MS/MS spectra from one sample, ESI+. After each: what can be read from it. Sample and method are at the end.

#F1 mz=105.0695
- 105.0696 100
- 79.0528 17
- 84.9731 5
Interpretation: Ion C8H9+, likely [M+H-H2O]+ of C8H10O; structure open. A better scan would help confirm this. Confidence 0.78. Eluted at 5.6 min.
Annotated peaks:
79.0528: C6H7+ loss of C2H2
105.0696: C8H9+ (precursor)
Ranked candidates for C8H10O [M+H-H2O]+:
2-Phenylethanol, OCCc1ccccc1, p=30%
1-Phenylethanol, CC(O)c1ccccc1, p=5%
4-Methylbenzyl alcohol, Cc1ccc(CO)cc1, p=3%
none of these, p=62%

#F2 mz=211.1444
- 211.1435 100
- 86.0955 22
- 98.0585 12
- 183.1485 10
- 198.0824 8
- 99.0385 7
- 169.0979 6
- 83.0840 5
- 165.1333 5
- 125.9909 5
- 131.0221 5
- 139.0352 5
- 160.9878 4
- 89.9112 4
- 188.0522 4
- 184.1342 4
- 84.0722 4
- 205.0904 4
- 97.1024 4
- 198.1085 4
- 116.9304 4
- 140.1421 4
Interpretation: Ion formula C11H19N2O2+; adduct and structure open. Eluted at 5.0 min.

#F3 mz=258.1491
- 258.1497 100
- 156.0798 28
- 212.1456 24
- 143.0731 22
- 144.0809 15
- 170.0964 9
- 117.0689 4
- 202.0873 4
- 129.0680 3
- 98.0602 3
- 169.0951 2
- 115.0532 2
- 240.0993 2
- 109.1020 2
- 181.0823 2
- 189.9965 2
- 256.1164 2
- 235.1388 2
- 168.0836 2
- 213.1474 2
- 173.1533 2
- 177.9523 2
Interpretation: Ion C16H20NO2+, likely [M+H]+ of C16H19NO2; structure open. A better scan would help confirm this. Confidence 0.87. Eluted at 4.2 min.
Annotated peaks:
98.0602: C5H8NO+
115.0532: C9H7+
117.0689: C9H9+
143.0731: C10H9N+•
144.0809: C10H10N+
156.0798: C11H10N+
170.0964: C12H12N+ loss of C4H8O2
258.1497: C16H20NO2+ (precursor)

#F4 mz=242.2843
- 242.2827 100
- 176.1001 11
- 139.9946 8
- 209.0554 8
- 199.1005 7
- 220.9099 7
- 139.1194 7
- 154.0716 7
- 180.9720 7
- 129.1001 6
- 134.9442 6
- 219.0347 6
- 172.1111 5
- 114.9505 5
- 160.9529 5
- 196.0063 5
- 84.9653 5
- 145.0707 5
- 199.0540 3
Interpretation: Tentative composition C16H36N+. Eluted at 4.6 min.

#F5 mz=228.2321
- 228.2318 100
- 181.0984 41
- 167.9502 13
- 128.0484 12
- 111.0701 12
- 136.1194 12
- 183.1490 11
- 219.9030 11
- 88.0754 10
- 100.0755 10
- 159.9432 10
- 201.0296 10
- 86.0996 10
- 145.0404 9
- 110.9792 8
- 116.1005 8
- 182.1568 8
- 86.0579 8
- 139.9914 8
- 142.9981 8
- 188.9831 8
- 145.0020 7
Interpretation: Tentative composition C14H30NO+. A better scan would help confirm this. Eluted at 5.3 min.

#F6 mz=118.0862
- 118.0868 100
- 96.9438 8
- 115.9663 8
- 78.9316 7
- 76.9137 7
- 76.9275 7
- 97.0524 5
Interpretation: Tentative composition C5H12NO2+. A better scan would help confirm this. Eluted at 5.6 min.

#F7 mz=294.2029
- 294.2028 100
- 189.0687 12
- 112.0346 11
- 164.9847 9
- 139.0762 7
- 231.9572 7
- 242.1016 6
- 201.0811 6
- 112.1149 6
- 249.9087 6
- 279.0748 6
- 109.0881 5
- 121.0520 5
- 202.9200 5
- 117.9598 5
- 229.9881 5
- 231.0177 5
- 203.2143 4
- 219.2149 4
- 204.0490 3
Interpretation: Ion formula C15H29NNaO3+; adduct and structure open. This ion alone may not settle the call. Eluted at 4.6 min.

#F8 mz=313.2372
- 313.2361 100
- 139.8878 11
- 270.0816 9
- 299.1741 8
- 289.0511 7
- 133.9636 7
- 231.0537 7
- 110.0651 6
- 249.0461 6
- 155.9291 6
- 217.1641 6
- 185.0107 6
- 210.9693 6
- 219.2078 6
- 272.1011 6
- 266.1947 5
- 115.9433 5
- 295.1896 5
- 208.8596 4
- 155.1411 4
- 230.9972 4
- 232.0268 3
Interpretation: Ion formula C18H33O4+; adduct and structure open. A better scan would help confirm this. Eluted at 4.7 min.

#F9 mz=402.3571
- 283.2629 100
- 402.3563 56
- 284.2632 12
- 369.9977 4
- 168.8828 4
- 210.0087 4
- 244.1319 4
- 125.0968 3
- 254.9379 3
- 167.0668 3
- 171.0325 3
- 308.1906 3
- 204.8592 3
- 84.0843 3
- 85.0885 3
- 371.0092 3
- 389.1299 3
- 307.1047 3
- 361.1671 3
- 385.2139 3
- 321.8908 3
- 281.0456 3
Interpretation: Tentatively 2-hexadecanoyloxyethyl-bis(2-hydroxyethyl)-methylazanium, CCCCCCCCCCCCCCCC(=O)OCC[N+](C)(CCO)CCO or a related isomer (C23H48NO4, [M]+). A better scan would help confirm this. Confidence 0.64. Eluted at 4.8 min.
Annotated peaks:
283.2629: C18H35O2+
402.3563: C23H48NO4+ (precursor)
Ranked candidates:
2-hexadecanoyloxyethyl-bis(2-hydroxyethyl)-methylazanium, CCCCCCCCCCCCCCCC(=O)OCC[N+](C)(CCO)CCO as [M]+, p=64%
2-[2-[2-(methylamino)ethoxy]ethoxy]ethyl hexadecanoate, CCCCCCCCCCCCCCCC(=O)OCCOCCOCCNC as [M+H]+, p=3%
none of these, p=33%

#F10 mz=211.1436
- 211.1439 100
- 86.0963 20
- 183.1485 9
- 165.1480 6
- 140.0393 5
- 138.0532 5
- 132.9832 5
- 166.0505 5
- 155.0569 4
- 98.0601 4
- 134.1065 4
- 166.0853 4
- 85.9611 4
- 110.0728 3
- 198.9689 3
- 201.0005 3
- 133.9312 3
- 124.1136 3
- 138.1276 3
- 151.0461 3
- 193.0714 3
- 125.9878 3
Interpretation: Tentative composition C11H19N2O2+. Eluted at 4.2 min.

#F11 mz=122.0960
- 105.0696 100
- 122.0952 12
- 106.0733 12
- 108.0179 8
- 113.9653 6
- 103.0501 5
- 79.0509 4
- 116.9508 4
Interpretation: Ion formula C8H12N+; adduct and structure open. A better scan would help confirm this. Confidence 0.96. Eluted at 5.3 min.
Annotated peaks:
105.0696: C8H9+ loss of NH3
122.0952: C8H12N+ (precursor)

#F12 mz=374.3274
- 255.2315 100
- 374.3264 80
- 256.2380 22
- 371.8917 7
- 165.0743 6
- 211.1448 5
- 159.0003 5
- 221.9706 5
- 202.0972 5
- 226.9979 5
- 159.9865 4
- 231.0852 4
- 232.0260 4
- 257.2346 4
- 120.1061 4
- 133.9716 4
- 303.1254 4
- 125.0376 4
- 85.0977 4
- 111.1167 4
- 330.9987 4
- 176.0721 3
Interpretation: Tentative composition C21H44NO4+. Confidence 0.58. Eluted at 4.2 min.
Annotated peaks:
255.2315: C16H31O2+

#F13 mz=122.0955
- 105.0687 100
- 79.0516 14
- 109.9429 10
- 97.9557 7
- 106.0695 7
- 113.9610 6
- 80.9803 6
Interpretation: Tentative composition C8H12N+. A better scan would help confirm this. Confidence 0.84. Eluted at 4.5 min.
Annotated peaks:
105.0687: C8H9+ loss of NH3

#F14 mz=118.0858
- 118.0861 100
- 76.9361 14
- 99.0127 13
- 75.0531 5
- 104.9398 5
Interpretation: Tentative composition C5H12NO2+. Eluted at 6.2 min.

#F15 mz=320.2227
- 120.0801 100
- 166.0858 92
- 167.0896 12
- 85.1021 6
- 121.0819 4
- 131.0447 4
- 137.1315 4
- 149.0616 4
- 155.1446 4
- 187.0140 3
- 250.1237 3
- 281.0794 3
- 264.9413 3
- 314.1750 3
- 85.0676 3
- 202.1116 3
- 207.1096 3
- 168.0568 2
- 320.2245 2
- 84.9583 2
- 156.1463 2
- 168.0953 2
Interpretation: Likely Phe-C10:0, CCCCCCCCCC(=O)NC(Cc1ccccc1)C(=O)O or a close isomer (C19H29NO3, [M+H]+). A better scan would help confirm this. Confidence 0.74. Eluted at 4.5 min.
Annotated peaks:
166.0858: C9H12NO2+
Ranked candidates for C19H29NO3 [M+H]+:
Phe-C10:0, CCCCCCCCCC(=O)NC(Cc1ccccc1)C(=O)O, p=35%
2-(3,7-dimethyloctanoylamino)-3-phenylpropanoic acid, CC(C)CCCC(C)CC(=O)NC(Cc1ccccc1)C(=O)O, p=3%
none of these, p=62%

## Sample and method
Organism listed for the study: Homo sapiens
MS platform: maXis
Sample metadata: method: C18 reverse phase, positive ESI, maXis Impact HD; medium: tryptic soy broth; strain: Staphylococcus hominis SK119; setting: aerobic; extract: SPE, 100% methanol elution; material: culture supernatant
Title: HMP cultures full set
Keywords: bacteria, cultures, gut
Repository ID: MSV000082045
